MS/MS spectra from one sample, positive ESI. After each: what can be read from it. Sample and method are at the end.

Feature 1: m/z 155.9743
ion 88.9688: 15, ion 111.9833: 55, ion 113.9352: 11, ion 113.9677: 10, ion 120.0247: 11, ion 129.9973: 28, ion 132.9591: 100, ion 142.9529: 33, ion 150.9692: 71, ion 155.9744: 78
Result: Likely inorganic or metal-containing ion. RT = 43 s

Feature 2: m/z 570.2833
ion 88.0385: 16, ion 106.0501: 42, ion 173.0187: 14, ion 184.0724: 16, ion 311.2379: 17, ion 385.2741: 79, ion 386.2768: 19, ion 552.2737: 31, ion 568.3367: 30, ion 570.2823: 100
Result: Likely the lipid LPS 22:6 (C28H44NO9P, [M+H]+). RT = 249 s.
Assigned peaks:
88.0385: C3H6NO2+
106.0501: C3H8NO3+
184.0724: C5H15NO4P+
311.2379: C22H31O+
385.2741: C25H37O3+
552.2737: C28H43NO8P+ loss of H2O
570.2823: C28H45NO9P+ precursor

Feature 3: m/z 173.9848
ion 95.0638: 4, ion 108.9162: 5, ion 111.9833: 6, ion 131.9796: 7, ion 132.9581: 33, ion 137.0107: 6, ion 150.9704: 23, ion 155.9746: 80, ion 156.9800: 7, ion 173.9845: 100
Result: Likely inorganic or metal-containing ion. RT = 77 s

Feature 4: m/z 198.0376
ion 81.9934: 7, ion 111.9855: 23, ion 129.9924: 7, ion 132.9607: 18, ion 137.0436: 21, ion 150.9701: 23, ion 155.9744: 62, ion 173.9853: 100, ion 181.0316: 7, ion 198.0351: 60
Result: Likely inorganic or metal-containing ion. RT = 27 s

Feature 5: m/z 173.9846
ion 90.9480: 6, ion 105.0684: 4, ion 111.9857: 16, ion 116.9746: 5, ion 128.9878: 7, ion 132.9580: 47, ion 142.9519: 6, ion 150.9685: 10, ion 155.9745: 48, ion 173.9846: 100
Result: Likely inorganic or metal-containing ion. RT = 41 s

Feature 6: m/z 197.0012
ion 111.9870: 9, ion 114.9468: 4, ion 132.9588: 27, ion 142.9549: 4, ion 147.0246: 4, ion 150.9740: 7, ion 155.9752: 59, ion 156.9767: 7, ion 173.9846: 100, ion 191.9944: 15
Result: Likely inorganic or metal-containing ion. RT = 106 s

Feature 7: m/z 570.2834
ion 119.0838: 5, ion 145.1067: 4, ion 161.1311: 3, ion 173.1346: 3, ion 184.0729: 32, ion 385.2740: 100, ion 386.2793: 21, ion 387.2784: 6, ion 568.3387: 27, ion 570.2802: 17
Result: Ion C28H45NO9P+, likely [M+H]+ of C28H44NO9P; structure open. Likely class: Glycerophospholipids. RT = 241 s.
Assigned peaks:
184.0729: C5H15NO4P+
385.2740: C25H37O3+
570.2802: C28H45NO9P+ precursor

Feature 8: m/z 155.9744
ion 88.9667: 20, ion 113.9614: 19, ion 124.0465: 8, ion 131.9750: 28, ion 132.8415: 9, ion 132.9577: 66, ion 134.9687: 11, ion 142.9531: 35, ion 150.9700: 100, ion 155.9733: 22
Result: Likely inorganic or metal-containing ion. RT = 112 s

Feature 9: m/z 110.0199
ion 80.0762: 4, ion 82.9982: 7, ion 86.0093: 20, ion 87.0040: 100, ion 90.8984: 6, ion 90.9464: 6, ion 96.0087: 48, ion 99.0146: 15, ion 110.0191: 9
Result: Likely magnesium adduct ion: MgC2H7O2Na+. A better scan would help confirm this. RT = 126 s

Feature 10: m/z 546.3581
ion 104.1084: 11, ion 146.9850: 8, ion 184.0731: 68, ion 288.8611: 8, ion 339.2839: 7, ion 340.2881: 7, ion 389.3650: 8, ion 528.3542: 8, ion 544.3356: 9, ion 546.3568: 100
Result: A weak lead: LPC 20:3, C28H52NO7P, [M+H]+. A better scan would help confirm this. RT = 264 s.
Assigned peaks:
184.0731: C5H15NO4P+
389.3650: C26H47NO+•
546.3568: C28H53NO7P+ precursor

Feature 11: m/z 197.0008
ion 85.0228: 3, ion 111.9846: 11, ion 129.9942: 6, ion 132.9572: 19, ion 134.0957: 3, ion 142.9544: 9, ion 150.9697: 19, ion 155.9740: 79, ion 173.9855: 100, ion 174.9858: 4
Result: Likely inorganic or metal-containing ion. RT = 105 s

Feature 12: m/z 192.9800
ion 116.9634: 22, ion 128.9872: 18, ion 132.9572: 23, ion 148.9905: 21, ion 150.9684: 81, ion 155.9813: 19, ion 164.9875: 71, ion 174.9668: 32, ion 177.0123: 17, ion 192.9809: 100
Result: Mass differences fit C2H2O to 150.9684, CO2 to 148.9905. RT = 76 s

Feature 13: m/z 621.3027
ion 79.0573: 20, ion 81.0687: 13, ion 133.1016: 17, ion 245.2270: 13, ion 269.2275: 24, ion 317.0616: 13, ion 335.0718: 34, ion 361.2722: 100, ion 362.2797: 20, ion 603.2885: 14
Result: A weak lead: LPI 20:4, C29H49O12P, [M+H]+. RT = 254 s.
Assigned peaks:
81.0687: C6H9+
133.1016: C10H13+
245.2270: C18H29+
269.2275: C20H29+
317.0616: C9H18O10P+
335.0718: C9H20O11P+
361.2722: C23H37O3+
362.2797: C23H38O3+•
603.2885: C29H48O11P+ loss of H2O

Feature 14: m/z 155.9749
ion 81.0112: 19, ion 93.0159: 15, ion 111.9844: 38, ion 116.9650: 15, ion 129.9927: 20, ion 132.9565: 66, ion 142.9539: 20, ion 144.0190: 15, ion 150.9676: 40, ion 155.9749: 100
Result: Likely inorganic or metal-containing ion. RT = 119 s

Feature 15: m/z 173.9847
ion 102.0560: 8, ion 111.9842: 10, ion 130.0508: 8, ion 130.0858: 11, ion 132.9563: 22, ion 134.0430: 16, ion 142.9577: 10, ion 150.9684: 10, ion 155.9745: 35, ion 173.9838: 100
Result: Tentative composition C5H4NO4S+. A better scan would help confirm this. RT = 32 s

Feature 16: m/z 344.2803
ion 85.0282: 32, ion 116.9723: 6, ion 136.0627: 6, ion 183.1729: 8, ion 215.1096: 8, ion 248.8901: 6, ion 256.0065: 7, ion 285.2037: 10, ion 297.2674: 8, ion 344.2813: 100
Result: Composition C19H38NO4+; not identified further. RT = 197 s

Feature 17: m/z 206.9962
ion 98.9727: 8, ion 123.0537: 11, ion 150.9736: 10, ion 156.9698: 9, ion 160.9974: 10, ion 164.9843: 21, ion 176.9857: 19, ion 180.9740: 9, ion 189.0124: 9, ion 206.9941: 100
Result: Mass differences fit CH2O to 176.9857, C2H2O to 164.9843. RT = 85 s

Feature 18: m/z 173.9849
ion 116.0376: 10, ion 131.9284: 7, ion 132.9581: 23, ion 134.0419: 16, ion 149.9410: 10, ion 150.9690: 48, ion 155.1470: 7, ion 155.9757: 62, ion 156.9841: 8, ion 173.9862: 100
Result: Likely inorganic or metal-containing ion. RT = 31 s

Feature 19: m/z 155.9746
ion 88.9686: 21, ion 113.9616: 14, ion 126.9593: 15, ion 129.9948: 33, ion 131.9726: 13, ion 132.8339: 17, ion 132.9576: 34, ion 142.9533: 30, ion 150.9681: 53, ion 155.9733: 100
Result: Likely inorganic or metal-containing ion. RT = 115 s

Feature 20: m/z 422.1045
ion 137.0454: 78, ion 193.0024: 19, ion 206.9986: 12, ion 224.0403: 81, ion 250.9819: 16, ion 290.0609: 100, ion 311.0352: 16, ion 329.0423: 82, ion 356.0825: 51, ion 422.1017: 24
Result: Mass differences fit C5H8O4 to 290.0609. RT = 64 s

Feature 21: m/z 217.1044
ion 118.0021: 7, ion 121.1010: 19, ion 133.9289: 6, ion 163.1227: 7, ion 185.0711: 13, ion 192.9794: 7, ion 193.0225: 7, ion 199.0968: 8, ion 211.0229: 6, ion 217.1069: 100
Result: Not annotated. RT = 158 s

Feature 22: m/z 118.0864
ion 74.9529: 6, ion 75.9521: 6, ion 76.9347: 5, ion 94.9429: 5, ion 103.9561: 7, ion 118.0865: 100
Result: Composition C5H12NO2+; not identified further. RT = 297 s

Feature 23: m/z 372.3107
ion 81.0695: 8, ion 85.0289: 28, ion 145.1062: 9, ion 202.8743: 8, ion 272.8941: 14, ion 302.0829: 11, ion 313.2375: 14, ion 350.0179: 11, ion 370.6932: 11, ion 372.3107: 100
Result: Tentative composition C21H42NO4+. RT = 236 s

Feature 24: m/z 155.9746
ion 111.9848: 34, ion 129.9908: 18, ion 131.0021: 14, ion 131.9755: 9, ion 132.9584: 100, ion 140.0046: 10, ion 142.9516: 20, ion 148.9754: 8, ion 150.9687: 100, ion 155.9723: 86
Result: Likely inorganic or metal-containing ion. RT = 41 s

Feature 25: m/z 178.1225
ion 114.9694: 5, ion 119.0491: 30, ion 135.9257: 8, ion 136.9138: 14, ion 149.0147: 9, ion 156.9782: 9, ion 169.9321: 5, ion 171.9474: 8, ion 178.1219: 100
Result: Tentative composition C11H16NO+. RT = 284 s

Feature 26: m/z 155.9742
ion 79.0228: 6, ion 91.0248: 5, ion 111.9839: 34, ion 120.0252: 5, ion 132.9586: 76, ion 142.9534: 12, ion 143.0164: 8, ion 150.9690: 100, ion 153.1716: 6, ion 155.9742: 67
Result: Likely inorganic or metal-containing ion. RT = 77 s

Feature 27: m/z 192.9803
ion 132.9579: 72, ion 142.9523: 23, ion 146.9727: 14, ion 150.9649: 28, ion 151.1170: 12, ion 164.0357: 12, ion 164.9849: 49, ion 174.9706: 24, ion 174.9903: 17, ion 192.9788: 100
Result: Tentative composition C5H5O6S+. RT = 78 s

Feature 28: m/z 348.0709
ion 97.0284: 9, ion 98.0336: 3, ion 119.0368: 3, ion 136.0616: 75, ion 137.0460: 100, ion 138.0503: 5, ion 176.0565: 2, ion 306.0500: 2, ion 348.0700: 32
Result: Likely adenosine 5'-monophosphate, Nc1ncnc2c1ncn2C1OC(COP(=O)(O)O)C(O)C1O (C10H14N5O7P, [M+H]+). Likely class: Purine nucleotides. RT = 28 s.
Assigned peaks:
97.0284: C5H5O2+
136.0616: C5H6N5+ protonated adenine
348.0700: C10H15N5O7P+ precursor
Possible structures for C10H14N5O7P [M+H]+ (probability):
adenosine 5'-monophosphate, Nc1ncnc2c1ncn2C1OC(COP(=O)(O)O)C(O)C1O (71%)
2'-Adenylic acid, Nc1ncnc2c1ncn2C1OC(CO)C(O)C1OP(=O)(O)O (4%)
3'-AMP, Nc1ncnc2c1ncn2C1OC(CO)C(OP(=O)(O)O)C1O (3%)
not listed (22%)

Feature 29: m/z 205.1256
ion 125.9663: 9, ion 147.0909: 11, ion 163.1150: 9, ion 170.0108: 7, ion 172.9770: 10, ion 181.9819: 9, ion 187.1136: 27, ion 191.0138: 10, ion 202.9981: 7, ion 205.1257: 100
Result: Tentative composition C10H21O2S+. RT = 160 s

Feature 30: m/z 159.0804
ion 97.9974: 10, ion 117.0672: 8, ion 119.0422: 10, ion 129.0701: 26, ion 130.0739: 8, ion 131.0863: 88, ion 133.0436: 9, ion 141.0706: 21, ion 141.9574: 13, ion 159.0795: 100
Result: Ion C11H11O+, likely [M+H]+ of C11H10O; structure open. RT = 134 s.
Assigned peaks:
129.0701: C10H9+ loss of CH2O
131.0863: C10H11+ loss of CO
141.0706: C11H9+ loss of H2O
159.0795: C11H11O+ precursor
Possible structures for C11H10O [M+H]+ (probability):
2-naphthalenemethanol, OCc1ccc2ccccc2c1 (28%)
2-methylidene-4-phenylbut-3-enal, C=C(C=O)C=Cc1ccccc1 (6%)
not listed (66%)

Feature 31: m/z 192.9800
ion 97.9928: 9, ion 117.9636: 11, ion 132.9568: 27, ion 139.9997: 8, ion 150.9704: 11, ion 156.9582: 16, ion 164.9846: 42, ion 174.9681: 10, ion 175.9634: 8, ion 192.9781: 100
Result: Mass differences fit H2O to 174.9681, CO to 164.9846, 2 H2O to 156.9582. RT = 77 s

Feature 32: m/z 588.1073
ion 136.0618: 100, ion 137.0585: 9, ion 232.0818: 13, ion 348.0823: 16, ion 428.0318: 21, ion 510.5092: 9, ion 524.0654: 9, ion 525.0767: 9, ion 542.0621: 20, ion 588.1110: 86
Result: Ion C17H28N5O14P2+, likely [M+H]+ of C17H27N5O14P2; structure open. Likely class: Purine nucleotides. RT = 88 s.
Assigned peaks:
136.0618: C5H6N5+
525.0767: C16H23N4O12P2+ loss of CH5NO2
588.1110: C17H28N5O14P2+ precursor
Possible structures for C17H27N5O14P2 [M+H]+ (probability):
Nc1ncnc2c1ncn2C1OC(COP(=O)(O)CP(=O)(O)OC2OC(CO)C(O)C(O)C2O)C(O)C1O (38%)
CCOC1OC(COP(=O)(O)OP(=O)(O)OCC2OC(n3cnc4c(N)ncnc43)C(O)C2O)C(O)C1O (11%)
Nc1ncnc2c1ncn2C1OC(COP(=O)(O)OP(=O)(O)OC2CC(CO)C(O)C(O)C2O)C(O)C1O (6%)
not listed (45%)

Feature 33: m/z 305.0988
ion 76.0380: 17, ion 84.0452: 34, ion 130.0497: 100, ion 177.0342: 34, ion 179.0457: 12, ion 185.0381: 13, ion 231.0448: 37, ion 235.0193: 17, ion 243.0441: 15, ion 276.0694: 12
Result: Ion C11H17N2O8+, likely [M+H]+ of C11H16N2O8; structure open. RT = 43 s.
Assigned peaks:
76.0380: C2H6NO2+
84.0452: C4H6NO+
130.0497: C5H8NO3+
179.0457: C8H7N2O3+
235.0193: C6H7N2O8+ loss of C5H10
276.0694: C10H14NO8+ loss of CH3N
Possible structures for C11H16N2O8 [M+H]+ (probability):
spaglumic acid, CC(=O)NC(CC(=O)O)C(=O)NC(CCC(=O)O)C(=O)O (13%)
CC(=O)NC(CC(=O)NC(CCC(=O)O)C(=O)O)C(=O)O (8%)
not listed (79%)

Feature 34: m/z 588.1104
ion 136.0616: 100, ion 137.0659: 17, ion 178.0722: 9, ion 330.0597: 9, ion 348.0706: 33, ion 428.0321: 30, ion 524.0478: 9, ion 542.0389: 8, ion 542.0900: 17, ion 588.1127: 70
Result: [M+H]+ of C17H27N5O14P2; a weak lead is CCOC1OC(COP(=O)(O)OP(=O)(O)OCC2OC(n3cnc4c(N)ncnc43)C(O)C2O)C(O)C1O or something close to it. Likely class: Purine nucleotides. RT = 89 s.
Assigned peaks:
136.0616: C5H6N5+
524.0478: C16H20N3O13P2+ loss of CH8N2O
588.1127: C17H28N5O14P2+ precursor
Possible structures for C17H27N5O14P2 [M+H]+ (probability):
CCOC1OC(COP(=O)(O)OP(=O)(O)OCC2OC(n3cnc4c(N)ncnc43)C(O)C2O)C(O)C1O (65%)
Nc1ncnc2c1ncn2C1OC(COP(=O)(O)OP(=O)(O)OC2CC(CO)C(O)C(O)C2O)C(O)C1O (3%)
not listed (32%)

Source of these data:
Source: Mus musculus
Instrument: Bruker impact HD (Q-TOF)
Study design: Maternal and fetal metabolites of pregnant mice at embryonic day 16.5 were profiled by LC-MS.
Sample metadata: time: embryonic day 16.5
Title: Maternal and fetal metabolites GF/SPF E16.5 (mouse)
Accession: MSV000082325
